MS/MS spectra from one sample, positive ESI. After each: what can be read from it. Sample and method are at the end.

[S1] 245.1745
TALL (over 25%)	115.0392 [C5H7O3+]; 87.0446 [C4H7O2+]
MEDIUM (5 to 25%)	57.0707 [C4H9+]
SHORT (up to 5%)	171.1021 [C9H15O3+ loss of C4H10O]; 133.0496
-> Likely formula C13H24O4 ([M+H]+, ion C13H25O4+). RT 2.8 min.

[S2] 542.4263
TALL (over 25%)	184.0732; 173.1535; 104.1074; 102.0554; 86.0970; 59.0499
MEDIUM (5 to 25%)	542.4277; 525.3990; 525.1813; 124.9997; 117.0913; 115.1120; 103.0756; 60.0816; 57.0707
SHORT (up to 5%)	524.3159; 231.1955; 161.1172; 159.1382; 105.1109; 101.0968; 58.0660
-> Small ions: 117.0913 C6H13O2+, 115.1120 C7H15O+, 104.1074 C5H14NO+, 103.0756 C5H11O2+, 102.0554 C4H8NO2+, 86.0970 C5H12N+. Possible markers: 104.1074 (choline). Formula: undetermined. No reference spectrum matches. RT 2.8 min.

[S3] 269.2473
TALL (over 25%)	149.1323; 137.1325 [C10H17+]; 123.1170 [C9H15+]; 111.1171 [C8H15+]; 109.1015 [C8H13+]; 95.0860 [C7H11+]; 83.0861 [C6H11+]; 81.0705 [C6H9+]; 76.0763; 69.0706 [C5H9+]
MEDIUM (5 to 25%)	269.2470 [precursor]; 233.2265 [C17H29+ loss of 2 H2O]; 191.1795 [C14H23+ loss of C3H10O2]; 163.1479; 151.1478 [C11H19+]; 135.1166 [C10H15+]; 127.1117 [C8H15O+]; 121.1012 [C9H13+]; 107.0860 [C8H11+]; 97.1016 [C7H13+]; 85.0653 [C5H9O+]; 55.0550 [C4H7+]
-> Likely formula C17H32O2 ([M+H]+, ion C17H33O2+). RT 2.8 min.
Possible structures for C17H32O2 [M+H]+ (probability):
- CC(O)CC1C(C)(O)CCC2C(C)(C)CCCC21C, p=16%
- other, p=84%

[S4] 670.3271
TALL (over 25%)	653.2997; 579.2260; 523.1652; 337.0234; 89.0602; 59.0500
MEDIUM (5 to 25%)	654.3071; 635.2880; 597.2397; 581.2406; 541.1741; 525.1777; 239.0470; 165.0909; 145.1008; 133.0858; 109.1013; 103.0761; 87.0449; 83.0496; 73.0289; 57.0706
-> Small ions: 133.0858 C6H13O3+, 109.1013 C8H13+, 103.0761 C5H11O2+, 89.0602 C4H9O2+, 83.0496 C5H7O+, 73.0289 C3H5O2+. Possible markers: 89.0602 (polyethylene glycol unit). Formula: undetermined. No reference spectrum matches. RT 2.8 min.

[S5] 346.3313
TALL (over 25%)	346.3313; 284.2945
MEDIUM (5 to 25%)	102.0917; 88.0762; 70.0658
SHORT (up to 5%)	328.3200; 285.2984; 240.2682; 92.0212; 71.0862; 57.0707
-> Composition C20H44NO3+; not identified further. RT 2.8 min.

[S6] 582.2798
TALL (over 25%)	582.2833 [precursor]; 222.0137 [C4H10NNaO6P+]; 120.9663
MEDIUM (5 to 25%)	297.1233 [C13H23NaO4P+]; 124.0370 [C4H7NNaO2+]; 102.0553 [C4H8NO2+]; 59.0498 [C3H7O+]
SHORT (up to 5%)	481.2335 [C23H39NaO7P+]; 388.2787; 361.2742 [C23H37O3+]; 311.3674; 262.0435; 195.0359; 119.0857; 93.0700; 89.0602 [C4H9O2+]; 81.0704; 79.0550 [C6H7+]; 73.0290 [C3H5O2+]; 67.0548 [C5H7+]; 59.0611; 57.0707
-> Likely formula C27H46NO9P ([M+Na]+, ion C27H46NNaO9P+). Likely class: Glycerophospholipids. RT 2.8 min.
Possible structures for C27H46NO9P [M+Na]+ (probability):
- CCCCCC=CCC=CCC=CCC=CCCCC(=O)OC(CO)COP(=O)(O)OCC(N)C(=O)OC (in silico), p=4%
- CCCCCC=CCC=CCC=CCC=CCCCC(=O)OC(CO)COP(=O)(O)OCCNCC(=O)O (in silico), p=3%
- CCCCCC=CCC=CCC=CCC=CCCCC(=O)OCC(O)COP(=O)(O)OCCNCC(=O)O (in silico), p=3%
- other, p=90%

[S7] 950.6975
TALL (over 25%)	950.6967 [precursor]; 159.1380 [C9H19O2+]; 103.0757 [C5H11O2+]; 101.0965 [C6H13O+]; 89.0602 [C4H9O2+]
MEDIUM (5 to 25%)	217.1793; 203.1640 [C11H23O3+]; 189.1486 [C10H21O3+]; 173.1537 [C10H21O2+]; 147.1015 [C7H15O3+]; 145.1226 [C8H17O2+]; 133.0862 [C6H13O3+]; 131.1066 [C7H15O2+]; 115.1118 [C7H15O+]; 101.0602 [C5H9O2+]; 92.0231; 87.0810 [C5H11O+]; 87.0447 [C4H7O2+]; 83.0860 [C6H11+]; 73.0290 [C3H5O2+]; 69.0705 [C5H9+]
SHORT (up to 5%)	117.0910 [C6H13O2+]
-> Likely formula C47H96O17 ([M+NH4]+, ion C47H100NO17+). Likely class: Organooxygen compounds. RT 2.8 min.

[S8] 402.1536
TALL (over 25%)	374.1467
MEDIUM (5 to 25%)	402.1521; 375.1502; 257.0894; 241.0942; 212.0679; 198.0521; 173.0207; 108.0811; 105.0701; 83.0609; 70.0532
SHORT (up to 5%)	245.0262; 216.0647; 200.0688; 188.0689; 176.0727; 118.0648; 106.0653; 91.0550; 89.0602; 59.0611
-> Small ions: 108.0811 C7H10N+, 105.0701 C8H9+, 83.0609 C4H7N2+. Formula: undetermined. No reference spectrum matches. RT 2.8 min.

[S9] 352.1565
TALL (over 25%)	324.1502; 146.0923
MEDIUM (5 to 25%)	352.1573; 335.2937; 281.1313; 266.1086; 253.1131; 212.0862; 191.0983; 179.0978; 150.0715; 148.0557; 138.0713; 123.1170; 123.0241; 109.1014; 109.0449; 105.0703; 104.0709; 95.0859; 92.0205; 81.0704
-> Small ions: 146.0923 C5H12N3O2+, 123.1170 C9H15+, 109.1014 C8H13+, 105.0703 C8H9+, 104.0709 C4H10NO2+, 95.0859 C7H11+, 81.0704 C6H9+. Formula: undetermined. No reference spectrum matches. RT 2.9 min.

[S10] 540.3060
TALL (over 25%)	540.3062 [precursor]; 481.2325 [C23H39NaO7P+ loss of C3H9N]; 104.1074 [C5H14NO+]
MEDIUM (5 to 25%)	482.2364; 146.9815 [C2H5NaO4P+]; 86.0970 [C5H12N+]
SHORT (up to 5%)	335.2581 [C21H35O3+]; 67.0548
-> Likely formula C26H48NO7P ([M+Na]+, ion C26H48NNaO7P+). Likely class: Glycerophospholipids. RT 2.9 min.

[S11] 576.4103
TALL (over 25%)	576.4103 [precursor]; 559.3840 [C30H55O9+ loss of NH3]; 277.2160 [C18H29O2+]; 233.1898 [C16H25O+]; 133.0859 [C6H13O3+]; 121.0650 [C8H9O+]; 89.0602 [C4H9O2+]; 57.0707 [C4H9+]
MEDIUM (5 to 25%)	560.3875; 447.2582; 209.1175 [C12H17O3+]; 177.1123 [C8H17O4+]; 165.0908 [C10H13O2+]; 149.0962 [C10H13O+]; 147.0804 [C10H11O+]; 87.0445 [C4H7O2+]
SHORT (up to 5%)	321.2419; 221.1375; 131.0704; 119.0861; 119.0496; 93.0703
-> Tentatively Anapoe-X-114, CC(C)(C)CC(C)(C)c1ccc(OCCOCCOCCOCCOCCOCCOCCOCCO)cc1 (C30H54O9, [M+NH4]+). RT 2.9 min.
Possible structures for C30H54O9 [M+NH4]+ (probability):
- Anapoe-X-114, CC(C)(C)CC(C)(C)c1ccc(OCCOCCOCCOCCOCCOCCOCCOCCO)cc1, p=54%
- CCCCCCCCc1ccc(OCCOCCOCCOCCOCCOCCOCCOCCO)cc1, p=11%
- other, p=35%

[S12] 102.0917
TALL (over 25%)	74.0971 [C4H12N+ loss of CO]; 61.0292; 60.0452 [C2H6NO+ loss of C3H6]; 59.0499 [C3H7O+ loss of C2H5N]; 58.0659 [C3H8N+ loss of C2H4O]
MEDIUM (5 to 25%)	102.0918 [precursor]; 84.0893; 72.0814 [C4H10N+ loss of CH2O]; 60.0815 [C3H10N+ loss of C2H2O]; 60.0532; 57.0342 [C3H5O+ loss of C2H7N]; 53.0031
-> Tentative composition C5H12NO+. May be an in-source fragment. RT 2.9 min.

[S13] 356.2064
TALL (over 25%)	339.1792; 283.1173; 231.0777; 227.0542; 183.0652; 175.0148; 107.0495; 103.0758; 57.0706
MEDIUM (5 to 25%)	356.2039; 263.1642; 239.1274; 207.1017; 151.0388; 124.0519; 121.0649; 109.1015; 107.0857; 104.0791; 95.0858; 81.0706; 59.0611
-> Likely formula C18H26O6 ([M+NH4]+, ion C18H30NO6+). RT 2.9 min.

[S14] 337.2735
TALL (over 25%)	337.2731 [precursor]; 95.0859 [C7H11+]; 81.0705 [C6H9+]; 69.0705 [C5H9+]; 67.0549 [C5H7+]
MEDIUM (5 to 25%)	133.0647 [C9H9O+]; 123.1169 [C9H15+]; 121.1014 [C9H13+]; 109.1015 [C8H13+]; 107.0856 [C8H11+]; 97.1015 [C7H13+]; 93.0704 [C7H9+]; 91.0548 [C7H7+]; 83.0862 [C6H11+]; 79.0547 [C6H7+]; 60.0815; 57.0342 [C3H5O+]; 55.0549 [C4H7+]
SHORT (up to 5%)	319.2626; 105.0701 [C8H9+]; 92.0237; 57.0706 [C4H9+]
-> Probably MG 18:2, C21H38O4, as [M+H-H2O]+. RT 2.9 min.

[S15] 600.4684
TALL (over 25%)	159.1378 [C9H19O2+]; 59.0499 [C3H7O+]
MEDIUM (5 to 25%)	600.4690 [precursor]; 583.4412 [C30H63O10+ loss of NH3]; 217.1794; 173.1523; 117.0912 [C6H13O2+]; 115.1119 [C7H15O+]; 103.0756 [C5H11O2+]; 101.0965 [C6H13O+]; 89.0602 [C4H9O2+]; 87.0808 [C5H11O+]; 58.0658; 57.0707 [C4H9+]
SHORT (up to 5%)	235.1896; 145.1224; 140.1432; 133.0856; 101.0601; 92.0210; 73.0290
-> Likely formula C30H62O10 ([M+NH4]+, ion C30H66NO10+). Likely class: Organooxygen compounds. RT 2.9 min.

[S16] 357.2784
TALL (over 25%)	357.2786 [precursor]
MEDIUM (5 to 25%)	283.1174; 247.1690 [C16H23O2+]; 223.1320; 215.1795 [C16H23+]; 183.0644; 175.0153; 161.1320 [C12H17+]; 147.1163 [C11H15+]; 135.1171 [C10H15+]; 133.1014 [C10H13+]; 121.1011 [C9H13+]; 119.0854 [C9H11+]; 109.1013 [C8H13+]; 107.0860 [C8H11+]; 102.0553; 95.0860 [C7H11+]; 81.0705 [C6H9+]
SHORT (up to 5%)	105.0702 [C8H9+]; 92.0193; 59.0611; 57.0706 [C4H9+]
-> Composition C24H37O2+; not identified further. RT 2.9 min.

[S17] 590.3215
TALL (over 25%)	590.3221 [precursor]; 531.2477; 146.9816 [C2H5NaO4P+]; 104.1073 [C5H14NO+]; 86.0969 [C5H12N+]
MEDIUM (5 to 25%)	407.2549 [C18H41NaO6P+]; 385.2738 [C25H37O3+]; 184.0734; 131.0859 [C10H11+]; 119.0857 [C9H11+]; 95.0860 [C7H11+]; 93.0703 [C7H9+]; 91.0548 [C7H7+]; 89.0602; 81.0706 [C6H9+]; 79.0547 [C6H7+]; 67.0549 [C5H7+]
SHORT (up to 5%)	532.2533; 133.1015; 107.0860; 105.0703; 71.0735
-> Tentatively the lipid LPC 22:6 (C30H50NO7P, [M+Na]+). RT 2.9 min.

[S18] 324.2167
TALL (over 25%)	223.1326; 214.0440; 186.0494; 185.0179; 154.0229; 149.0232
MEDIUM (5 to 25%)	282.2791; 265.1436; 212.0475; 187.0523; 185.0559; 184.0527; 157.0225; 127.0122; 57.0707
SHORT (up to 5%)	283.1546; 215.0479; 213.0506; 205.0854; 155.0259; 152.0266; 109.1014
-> Likely formula C18H26O4 ([M+NH4]+, ion C18H30NO4+). Some main peaks are unassigned, so the spectrum may be mixed. RT 2.9 min.

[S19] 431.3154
TALL (over 25%)	431.3154 [precursor]; 395.2940; 237.0819; 195.0362; 177.1269 [C12H17O+]; 116.9682; 97.0652 [C6H9O+]
MEDIUM (5 to 25%)	415.2532; 413.3079; 367.2990; 269.1895; 159.1164 [C12H15+]; 149.0958 [C10H13O+]; 133.1012 [C10H13+]; 121.0647 [C8H9O+]; 119.0857 [C9H11+]; 109.1014 [C8H13+]; 107.0859 [C8H11+]; 95.0861 [C7H11+]; 92.0231; 89.0601; 81.0706 [C6H9+]
-> Likely CC(CCCC(C)C1CCC2C3C(O)CC4=CC(=O)CCC4(C)C3CCC12C)C(=O)O or a close isomer (C27H42O4, [M+H]+). Likely class: Steroids and steroid derivatives. RT 2.9 min.
Possible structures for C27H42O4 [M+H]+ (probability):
- CC(CCCC(C)C1CCC2C3C(O)CC4=CC(=O)CCC4(C)C3CCC12C)C(=O)O, p=37%
- CC(CCCC(C)C1C(O)CC2C3CC=C4CC(=O)CCC4(C)C3CCC21C)C(=O)O, p=5%
- CC(CCCC(C)C1(O)CCC2C3CCC4=CC(=O)CCC4(C)C3CCC21C)C(=O)O, p=4%
- CC(CCCC(C)C1CCC2C3CCC4=CC(=O)C(O)CC4(C)C3CCC12C)C(=O)O, p=4%
- other, p=50%

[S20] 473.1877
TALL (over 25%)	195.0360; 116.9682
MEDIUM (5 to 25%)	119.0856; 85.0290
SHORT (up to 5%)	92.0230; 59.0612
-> Small ions: 119.0856 C9H11+, 85.0290 C4H5O2+. Formula: undetermined. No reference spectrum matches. RT 2.9 min.

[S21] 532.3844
TALL (over 25%)	532.3847 [precursor]; 515.3582 [C28H51O8+ loss of NH3]; 403.2324 [C20H35O8+ (*c1ccc(OCCOCCOCCOCCOCCOCCOCCO)cc1)]; 277.2160 [C18H29O2+ (*CCOCCOc1ccc(C(C)(C)CC(C)(C)C)cc1)]; 233.1896 [C16H25O+ (*CCOc1ccc(C(C)(C)CC(C)(C)C)cc1)]; 133.0860; 121.0649 [C8H9O+]; 89.0603; 57.0707 [C4H9+ (*C(C)(C)C)]
MEDIUM (5 to 25%)	516.3610; 321.2421; 209.1173 [C12H17O3+]; 177.1121; 165.0909 [C10H13O2+]; 147.0803 [C10H11O+]; 87.0445 [C4H7O2+]
SHORT (up to 5%)	278.2204; 163.1118; 149.0954; 135.0810; 119.0493; 93.0705 [C7H9+]
-> Likely CC(C)(C)CC(C)(C)c1ccc(OCCOCCOCCOCCOCCOCCOCCO)cc1 (C28H50O8, [M+NH4]+). Likely class: Benzene and substituted derivatives. RT 2.9 min.
Possible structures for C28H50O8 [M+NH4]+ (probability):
- CC(C)(C)CC(C)(C)c1ccc(OCCOCCOCCOCCOCCOCCOCCO)cc1, p=75%
- other, p=25%

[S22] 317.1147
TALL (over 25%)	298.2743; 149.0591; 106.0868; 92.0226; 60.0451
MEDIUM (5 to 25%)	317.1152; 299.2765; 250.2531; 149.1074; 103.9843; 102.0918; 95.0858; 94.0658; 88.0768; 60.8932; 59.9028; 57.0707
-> Small ions: 149.1074 C9H13N2+, 106.0868 C4H12NO2+, 102.0918 C5H12NO+, 95.0858 C7H11+, 94.0658 C6H8N+. Formula: undetermined. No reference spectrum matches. RT 2.9 min.

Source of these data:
Organism: Homo sapiens
Acquired on: Q-Exactive MS
Study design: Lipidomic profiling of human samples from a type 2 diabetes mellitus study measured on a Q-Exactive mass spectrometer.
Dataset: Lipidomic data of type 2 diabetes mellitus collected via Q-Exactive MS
